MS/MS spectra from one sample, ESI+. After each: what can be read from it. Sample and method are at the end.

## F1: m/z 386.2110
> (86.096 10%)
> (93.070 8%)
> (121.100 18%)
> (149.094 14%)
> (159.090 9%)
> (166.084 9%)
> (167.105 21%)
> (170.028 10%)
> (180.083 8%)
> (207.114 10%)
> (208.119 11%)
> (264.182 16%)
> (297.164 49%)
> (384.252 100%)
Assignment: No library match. Formula: undetermined. Small ions: 86.096 C5H12N+. Eluted at 231 s.

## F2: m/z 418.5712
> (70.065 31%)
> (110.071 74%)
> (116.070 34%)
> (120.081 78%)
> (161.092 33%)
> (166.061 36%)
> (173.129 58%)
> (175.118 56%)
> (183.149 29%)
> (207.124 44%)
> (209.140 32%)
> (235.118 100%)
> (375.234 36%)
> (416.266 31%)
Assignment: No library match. Formula: undetermined. Small ions: 116.070 C5H10NO2+, 70.065 C4H8N+. Often a marker: 70.065 (proline immonium); isomers are possible. Eluted at 233 s.

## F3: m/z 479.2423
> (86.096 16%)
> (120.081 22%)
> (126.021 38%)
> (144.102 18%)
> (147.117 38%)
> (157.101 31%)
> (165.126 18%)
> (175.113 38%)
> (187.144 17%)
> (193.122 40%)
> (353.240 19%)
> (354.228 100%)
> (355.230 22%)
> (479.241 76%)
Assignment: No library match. Formula: undetermined. Small ions: 86.096 C5H12N+. Often a marker: 86.096 (leucine or isoleucine immonium); isomers are possible. Eluted at 233 s.

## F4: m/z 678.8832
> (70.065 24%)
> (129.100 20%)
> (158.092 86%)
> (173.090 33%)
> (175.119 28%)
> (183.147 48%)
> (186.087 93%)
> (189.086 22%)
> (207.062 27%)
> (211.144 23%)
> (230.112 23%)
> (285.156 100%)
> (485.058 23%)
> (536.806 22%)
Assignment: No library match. Formula: undetermined. Small ions: 70.065 C4H8N+. Often a marker: 70.065 (proline immonium); isomers are possible. Eluted at 235 s.

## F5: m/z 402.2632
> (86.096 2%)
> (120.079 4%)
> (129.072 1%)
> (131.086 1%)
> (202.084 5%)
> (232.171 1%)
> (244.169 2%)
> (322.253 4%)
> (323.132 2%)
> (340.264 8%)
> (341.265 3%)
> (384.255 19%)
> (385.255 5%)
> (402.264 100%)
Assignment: Likely formula C24H35NO4 ([M+H]+, ion C24H36NO4+). This scan alone may not settle the call. Eluted at 235 s.
Peaks:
  402.264 = C24H36NO4+ precursor
  384.255 = C24H34NO3+ (H2O lost)
  340.264 = C23H34NO+ (CH2O3 lost)
  322.253 = C23H32N+ (CH4O4 lost)
  244.169 = C16H22NO+
  232.171 = C15H22NO+
  131.086 = C10H11+
  129.072 = C10H9+
  120.079 = C8H10N+
  86.096 = C5H12N+
Structure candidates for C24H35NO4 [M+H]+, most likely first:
  Aspochalasin D, CC1=CC2C=C(C)C(C)C3C(CC(C)C)N=C(O)C23C(=O)C=CC(O)C(O)CC1: 5%
  Aspergillin PZ, CC1=CC2C3C(CC(=O)C24C(=O)NC(CC(C)C)C4C1C)C1OC3(C)CCC1O: 3%
  Aspochalasin M, CC1=CC2C=C(C)C(C)C3C(CC(C)C)NC(=O)C23C(=O)CCC(O)C(=O)CC1: 3%
  something else: 89%

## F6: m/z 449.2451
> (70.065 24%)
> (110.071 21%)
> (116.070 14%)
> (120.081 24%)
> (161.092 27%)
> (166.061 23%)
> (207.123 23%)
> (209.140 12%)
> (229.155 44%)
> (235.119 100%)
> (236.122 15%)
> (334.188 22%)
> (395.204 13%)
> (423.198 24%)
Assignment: Likely magnesium adduct ion: MgC17H37N4O8+. Eluted at 237 s.

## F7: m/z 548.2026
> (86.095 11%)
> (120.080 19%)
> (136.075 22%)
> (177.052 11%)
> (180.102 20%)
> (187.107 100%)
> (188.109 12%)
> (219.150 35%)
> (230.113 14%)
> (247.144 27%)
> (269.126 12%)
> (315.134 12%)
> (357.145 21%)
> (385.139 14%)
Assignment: Likely formula C29H29N3O8 ([M+H]+, ion C29H30N3O8+). This scan alone may not settle the call. Eluted at 238 s.
Peaks:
  385.139 = C20H21N2O6+
  315.134 = C17H19N2O4+
  247.144 = C14H19N2O2+
  230.113 = C9H16N3O4+
  219.150 = C13H19N2O+
  187.107 = C8H15N2O3+
  180.102 = C10H14NO2+
  177.052 = C5H9N2O5+
  136.075 = C8H10NO+
  120.080 = C8H10N+
  86.095 = C5H12N+
Structure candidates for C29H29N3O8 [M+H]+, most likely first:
  CC(=O)NC1Cc2ccc(cc2)Oc2cc(ccc2O)CC(C(=O)O)N=C(O)C(Cc2ccc(O)cc2)N=C1O: 13%
  CC(=O)NC1Cc2cccc(c2)Oc2cc(ccc2O)CC(C(=O)O)NC(=O)C(Cc2ccc(O)cc2)NC1=O: 11%
  something else: 76%

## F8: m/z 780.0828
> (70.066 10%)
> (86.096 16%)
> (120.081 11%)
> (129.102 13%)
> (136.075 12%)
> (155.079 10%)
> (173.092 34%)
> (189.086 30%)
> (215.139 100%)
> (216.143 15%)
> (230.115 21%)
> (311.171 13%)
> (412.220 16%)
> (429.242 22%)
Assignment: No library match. Formula: undetermined. Small ions: 86.096 C5H12N+, 70.066 C4H8N+. Often a marker: 86.096 (leucine or isoleucine immonium); isomers are possible. Eluted at 239 s.

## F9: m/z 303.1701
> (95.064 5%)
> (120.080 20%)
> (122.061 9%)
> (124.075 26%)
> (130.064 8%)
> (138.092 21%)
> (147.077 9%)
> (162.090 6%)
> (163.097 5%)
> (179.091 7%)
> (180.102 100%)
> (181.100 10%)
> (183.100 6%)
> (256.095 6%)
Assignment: Ion formula probably C17H23N2O3+. Eluted at 240 s.
Peaks:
  183.100 = C10H15O3+
  181.100 = C14H13+
  180.102 = C10H14NO2+
  147.077 = C5H11N2O3+
  138.092 = C8H12NO+
  130.064 = C9H8N+
  124.075 = C7H10NO+
  122.061 = C7H8NO+
  120.080 = C8H10N+

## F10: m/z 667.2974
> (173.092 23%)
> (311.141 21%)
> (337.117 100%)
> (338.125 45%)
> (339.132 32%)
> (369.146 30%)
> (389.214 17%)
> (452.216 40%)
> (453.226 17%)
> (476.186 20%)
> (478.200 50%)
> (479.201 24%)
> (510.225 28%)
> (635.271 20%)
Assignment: Ion formula probably C34H43N4O10+. Eluted at 241 s.
Peaks:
  635.271 = C33H39N4O9+ (CH4O lost)
  452.216 = C25H30N3O5+
  338.125 = C16H20NO7+
  173.092 = C7H13N2O3+

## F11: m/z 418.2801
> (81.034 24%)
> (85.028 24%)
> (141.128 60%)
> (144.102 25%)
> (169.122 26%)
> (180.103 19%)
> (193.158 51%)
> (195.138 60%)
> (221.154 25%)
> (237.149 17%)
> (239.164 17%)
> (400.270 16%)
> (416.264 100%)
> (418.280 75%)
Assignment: Ion formula probably C21H40NO7+. Likely class: Fatty Acyls. Eluted at 243 s.
Peaks:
  418.280 = C21H40NO7+ precursor
  400.270 = C21H38NO6+ (H2O lost)
  239.164 = C14H23O3+
  221.154 = C14H21O2+
  195.138 = C12H19O2+
  193.158 = C13H21O+
  180.103 = C10H14NO2+
  169.122 = C10H17O2+
  144.102 = C7H14NO2+
  141.128 = C9H17O+
  85.028 = C4H5O2+
  81.034 = C5H5O+

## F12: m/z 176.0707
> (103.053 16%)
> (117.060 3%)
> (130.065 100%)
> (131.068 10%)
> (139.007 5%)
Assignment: [M+H]+ of C10H9NO2; best candidate, uncertain: Indole-3-acetic acid, O=C(O)Cc1c[nH]c2ccccc12. Likely class: Indoles and derivatives. Eluted at 243 s.
Peaks:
  130.065 = C9H8N+ (CH2O2 lost)
  103.053 = C8H7+ (C2H3NO2 lost)
Structure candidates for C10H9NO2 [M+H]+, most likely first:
  Indole-3-acetic acid, O=C(O)Cc1c[nH]c2ccccc12: 53%
  something else: 47%

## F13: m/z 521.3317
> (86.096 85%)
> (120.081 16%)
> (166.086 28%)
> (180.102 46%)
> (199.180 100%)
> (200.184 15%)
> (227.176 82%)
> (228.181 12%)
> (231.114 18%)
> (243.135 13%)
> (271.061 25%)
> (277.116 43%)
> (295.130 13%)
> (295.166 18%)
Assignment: Likely formula C27H44N4O6 ([M+H]+, ion C27H45N4O6+). This scan alone may not settle the call. Eluted at 245 s.
Peaks:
  295.166 = C15H23N2O4+
  295.130 = C14H19N2O5+
  243.135 = C11H19N2O4+
  231.114 = C13H15N2O2+
  227.176 = C12H23N2O2+
  199.180 = C11H23N2O+
  180.102 = C10H14NO2+
  166.086 = C9H12NO2+
  120.081 = C8H10N+
  86.096 = C5H12N+

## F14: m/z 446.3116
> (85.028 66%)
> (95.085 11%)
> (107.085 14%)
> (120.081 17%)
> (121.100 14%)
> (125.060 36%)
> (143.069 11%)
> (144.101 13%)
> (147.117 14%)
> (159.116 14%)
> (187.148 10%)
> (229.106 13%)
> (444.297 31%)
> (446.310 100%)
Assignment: Likely formula C23H43NO7 ([M+H]+, ion C23H44NO7+). This scan alone may not settle the call. Eluted at 247 s.
Peaks:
  446.310 = C23H44NO7+ precursor
  229.106 = C11H17O5+
  187.148 = C14H19+
  159.116 = C12H15+
  147.117 = C11H15+
  144.101 = C7H14NO2+
  143.069 = C7H11O3+
  125.060 = C7H9O2+
  121.100 = C9H13+
  120.081 = C8H10N+
  107.085 = C8H11+
  95.085 = C7H11+
  85.028 = C4H5O2+

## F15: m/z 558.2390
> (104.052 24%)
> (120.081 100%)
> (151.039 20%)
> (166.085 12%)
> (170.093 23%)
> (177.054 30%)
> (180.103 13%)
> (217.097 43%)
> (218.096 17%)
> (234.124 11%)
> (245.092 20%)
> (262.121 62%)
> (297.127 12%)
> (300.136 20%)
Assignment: Ion formula probably C27H36N5O6S+. Eluted at 248 s.
Peaks:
  234.124 = C12H16N3O2+
  217.097 = C12H13N2O2+
  180.103 = C10H14NO2+
  177.054 = C10H9O3+
  170.093 = C7H12N3O2+
  151.039 = C8H7O3+
  120.081 = C8H10N+
  104.052 = C4H10NS+
Structure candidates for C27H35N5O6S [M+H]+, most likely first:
  CSCCC(NC(=O)C(CC(N)=O)NC(=O)C(N)Cc1ccccc1)C(=O)NC(Cc1ccccc1)C(=O)O: 23%
  something else: 77%

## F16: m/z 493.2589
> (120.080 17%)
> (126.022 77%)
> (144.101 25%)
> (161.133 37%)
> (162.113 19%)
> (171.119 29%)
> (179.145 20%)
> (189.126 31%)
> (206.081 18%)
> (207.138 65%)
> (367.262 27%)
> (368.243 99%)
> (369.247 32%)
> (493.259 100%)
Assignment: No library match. Formula: undetermined. Eluted at 249 s.

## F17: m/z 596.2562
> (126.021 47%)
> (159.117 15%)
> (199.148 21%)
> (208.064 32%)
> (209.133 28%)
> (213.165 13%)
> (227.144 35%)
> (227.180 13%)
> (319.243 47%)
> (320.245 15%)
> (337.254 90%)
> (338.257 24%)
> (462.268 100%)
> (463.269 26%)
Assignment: [M+H]+ of C26H45NO10S2; a weak lead is 3-Sulfocholyltaurine, CC(CCC(=O)NCCS(=O)(=O)O)C1CCC2C3C(O)CC4CC(OS(=O)(=O)O)CCC4(C)C3CC(O)C12C or something close to it. Likely class: Steroids and steroid derivatives. Eluted at 254 s.
Peaks:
  227.180 = C17H23+
  227.144 = C16H19O+
  213.165 = C16H21+
  209.133 = C16H17+
  208.064 = C7H14NO4S+
  199.148 = C15H19+
  159.117 = C12H15+
  126.021 = C2H8NO3S+
Structure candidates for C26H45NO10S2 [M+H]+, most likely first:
  3-Sulfocholyltaurine, CC(CCC(=O)NCCS(=O)(=O)O)C1CCC2C3C(O)CC4CC(OS(=O)(=O)O)CCC4(C)C3CC(O)C12C: 40%
  CC(CCC(=O)NCCS(=O)(=O)O)C1CCC2C3C(OS(=O)(=O)O)CC4CC(O)CCC4(C)C3CC(O)C12C: 13%
  CC(CCC(=O)NCCS(=O)(=O)O)C1CCC2C3C(OS(=O)(=O)O)C(O)C4CC(O)CCC4(C)C3CCC12C: 6%
  something else: 41%

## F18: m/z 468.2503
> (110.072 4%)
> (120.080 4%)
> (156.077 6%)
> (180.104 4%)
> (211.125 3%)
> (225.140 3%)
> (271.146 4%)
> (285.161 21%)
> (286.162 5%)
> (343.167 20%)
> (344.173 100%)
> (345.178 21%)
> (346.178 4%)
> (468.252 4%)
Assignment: Ion formula probably C26H34N3O5+. This scan alone may not settle the call. Eluted at 255 s.
Peaks:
  468.252 = C26H34N3O5+ precursor
  156.077 = C6H10N3O2+
  120.080 = C8H10N+
  110.072 = C5H8N3+

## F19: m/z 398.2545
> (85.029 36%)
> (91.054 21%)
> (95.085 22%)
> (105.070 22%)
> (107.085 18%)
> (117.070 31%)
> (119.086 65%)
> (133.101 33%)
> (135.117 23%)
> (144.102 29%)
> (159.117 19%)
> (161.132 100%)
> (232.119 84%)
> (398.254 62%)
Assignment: Likely formula C21H35NO6 ([M+H]+, ion C21H36NO6+). Eluted at 257 s.
Peaks:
  398.254 = C21H36NO6+ precursor
  232.119 = C10H18NO5+
  161.132 = C12H17+
  159.117 = C12H15+
  144.102 = C7H14NO2+
  135.117 = C10H15+
  133.101 = C10H13+
  119.086 = C9H11+
  117.070 = C9H9+
  107.085 = C8H11+
  105.070 = C8H9+
  95.085 = C7H11+
  91.054 = C7H7+
  85.029 = C4H5O2+

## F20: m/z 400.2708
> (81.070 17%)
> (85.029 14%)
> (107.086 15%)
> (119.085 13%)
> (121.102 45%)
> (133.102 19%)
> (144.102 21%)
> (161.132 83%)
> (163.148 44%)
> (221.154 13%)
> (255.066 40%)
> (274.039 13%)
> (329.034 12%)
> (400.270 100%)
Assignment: Ion formula probably C21H38NO6+. Eluted at 261 s.
Peaks:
  400.270 = C21H38NO6+ precursor
  221.154 = C14H21O2+
  163.148 = C12H19+
  161.132 = C12H17+
  144.102 = C7H14NO2+
  133.102 = C10H13+
  121.102 = C9H13+
  119.085 = C9H11+
  107.086 = C8H11+
  85.029 = C4H5O2+
  81.070 = C6H9+

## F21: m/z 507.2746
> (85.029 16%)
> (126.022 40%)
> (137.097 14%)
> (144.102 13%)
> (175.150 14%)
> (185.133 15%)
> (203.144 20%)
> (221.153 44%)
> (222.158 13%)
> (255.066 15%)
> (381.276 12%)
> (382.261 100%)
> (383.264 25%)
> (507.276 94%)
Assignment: Ion formula probably C23H43N2O8S+. Eluted at 262 s.
Peaks:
  507.276 = C23H43N2O8S+ precursor
  221.153 = C14H21O2+
  203.144 = C14H19O+
  185.133 = C14H17+
  144.102 = C7H14NO2+
  137.097 = C9H13O+
  126.022 = C2H8NO3S+
  85.029 = C4H5O2+

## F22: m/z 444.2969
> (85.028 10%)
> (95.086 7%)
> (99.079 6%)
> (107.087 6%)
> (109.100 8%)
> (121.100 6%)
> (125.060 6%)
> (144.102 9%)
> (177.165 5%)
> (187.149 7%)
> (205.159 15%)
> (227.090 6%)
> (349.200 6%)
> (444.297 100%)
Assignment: Ion formula probably C23H42NO7+. Eluted at 266 s.
Peaks:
  444.297 = C23H42NO7+ precursor
  349.200 = C20H29O5+ (C3H13NO2 lost)
  227.090 = C11H15O5+
  205.159 = C14H21O+
  187.149 = C14H19+
  177.165 = C13H21+
  144.102 = C7H14NO2+
  125.060 = C7H9O2+
  121.100 = C9H13+
  109.100 = C8H13+
  107.087 = C8H11+
  99.079 = C6H11O+
  95.086 = C7H11+
  85.028 = C4H5O2+

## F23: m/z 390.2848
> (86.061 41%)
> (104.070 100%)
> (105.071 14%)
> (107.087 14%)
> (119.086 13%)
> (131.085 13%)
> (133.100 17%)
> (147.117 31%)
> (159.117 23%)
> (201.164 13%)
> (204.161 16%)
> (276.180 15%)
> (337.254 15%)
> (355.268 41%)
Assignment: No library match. Ranked ion formulas (unconfirmed): C20H40NO6+ (score 0.53, explains 84%). If C20H40NO6+: main product ions: 276.180 C13H26NO5+, 204.161 C10H22NO3+, 201.164 C15H21+, 159.117 C12H15+, 147.117 C11H15+, 133.100 C10H13+, 131.085 C10H11+, 119.086 C9H11+, 107.087 C8H11+. Eluted at 269 s.

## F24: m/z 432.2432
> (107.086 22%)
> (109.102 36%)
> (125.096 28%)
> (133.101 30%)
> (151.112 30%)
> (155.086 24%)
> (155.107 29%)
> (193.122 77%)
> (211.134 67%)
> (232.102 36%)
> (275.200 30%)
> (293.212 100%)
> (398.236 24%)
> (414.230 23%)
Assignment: Ion formula probably C21H38NO6S+. Eluted at 273 s.
Peaks:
  414.230 = C21H36NO5S+ (H2O lost)
  275.200 = C18H27O2+
  232.102 = C10H18NO3S+
  211.134 = C12H19O3+
  193.122 = C12H17O2+
  155.107 = C9H15O2+
  155.086 = C12H11+
  151.112 = C10H15O+
  133.101 = C10H13+
  125.096 = C8H13O+
  109.102 = C8H13+
  107.086 = C8H11+

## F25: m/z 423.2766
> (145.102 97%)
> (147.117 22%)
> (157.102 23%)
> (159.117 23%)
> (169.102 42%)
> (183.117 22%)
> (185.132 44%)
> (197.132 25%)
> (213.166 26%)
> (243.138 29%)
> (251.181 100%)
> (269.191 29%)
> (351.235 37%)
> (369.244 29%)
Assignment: Likely formula C24H38O6 ([M+H]+, ion C24H39O6+). Likely class: Steroids and steroid derivatives. This scan alone may not settle the call. Eluted at 276 s.
Peaks:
  369.244 = C24H33O3+ (3 H2O lost)
  351.235 = C24H31O2+ (H8O4 lost)
  213.166 = C16H21+
  197.132 = C15H17+
  185.132 = C14H17+
  183.117 = C14H15+
  169.102 = C13H13+
  159.117 = C12H15+
  157.102 = C12H13+
  147.117 = C11H15+
  145.102 = C11H13+
Structure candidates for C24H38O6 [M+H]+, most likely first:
  CC(CCC(=O)O)C1CCC2C3C(O)CC4CC(O)CCC4(C)C3C(=O)C(O)C12C: 12%
  CC(CCC(=O)O)C1CCC2C3C(=O)C(O)C4CC(O)CCC4(C)C3CC(O)C12C: 5%
  something else: 83%

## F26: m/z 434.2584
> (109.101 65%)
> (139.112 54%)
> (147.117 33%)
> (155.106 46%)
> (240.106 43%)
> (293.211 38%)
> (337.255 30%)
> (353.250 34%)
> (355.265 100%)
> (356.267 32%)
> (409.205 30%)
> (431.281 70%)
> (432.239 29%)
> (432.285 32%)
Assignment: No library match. Formula: undetermined. Eluted at 279 s.

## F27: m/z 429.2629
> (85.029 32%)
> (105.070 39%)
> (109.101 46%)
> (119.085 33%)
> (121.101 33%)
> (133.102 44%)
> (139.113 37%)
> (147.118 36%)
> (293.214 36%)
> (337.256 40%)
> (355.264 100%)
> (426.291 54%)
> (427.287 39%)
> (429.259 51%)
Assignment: Ion formula probably C24H38NaO5+. This scan alone may not settle the call. Eluted at 279 s.
Peaks:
  429.259 = C24H38NaO5+ precursor
  337.256 = C24H33O+ (H5NaO4 lost)
  293.214 = C18H29O3+
  147.118 = C11H15+
  139.113 = C9H15O+
  133.102 = C10H13+
  121.101 = C9H13+
  109.101 = C8H13+
  105.070 = C8H9+
  85.029 = C4H5O2+

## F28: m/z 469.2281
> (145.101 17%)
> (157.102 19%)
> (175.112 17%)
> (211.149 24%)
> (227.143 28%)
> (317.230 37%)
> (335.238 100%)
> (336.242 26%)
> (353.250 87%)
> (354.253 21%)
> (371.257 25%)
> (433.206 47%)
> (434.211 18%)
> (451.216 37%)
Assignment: Ion formula probably C24H37O7S+. Likely class: Steroids and steroid derivatives. Eluted at 283 s.
Peaks:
  451.216 = C24H35O6S+ (H2O lost)
  433.206 = C24H33O5S+ (2 H2O lost)
  371.257 = C24H35O3+ (H2O4S lost)
  353.250 = C21H37O2S+
  335.238 = C21H35OS+
  227.143 = C16H19O+
  211.149 = C16H19+
  175.112 = C12H15O+
  157.102 = C12H13+
  145.101 = C11H13+

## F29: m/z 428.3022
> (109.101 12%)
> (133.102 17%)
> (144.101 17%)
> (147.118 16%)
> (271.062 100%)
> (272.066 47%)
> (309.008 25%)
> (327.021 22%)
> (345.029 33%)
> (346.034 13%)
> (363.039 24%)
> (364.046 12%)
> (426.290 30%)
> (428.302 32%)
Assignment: Ion formula probably C23H42NO6+. This scan alone may not settle the call. Some main peaks are unassigned, so the spectrum may be mixed. Eluted at 286 s.

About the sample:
Sample origin: Acinonyx jubatus
Mass spectrometer: maXis
Run details: health: healthy; material: feces; treatment: original diet (Special Beef); method: C18 positive ESI maXis
Data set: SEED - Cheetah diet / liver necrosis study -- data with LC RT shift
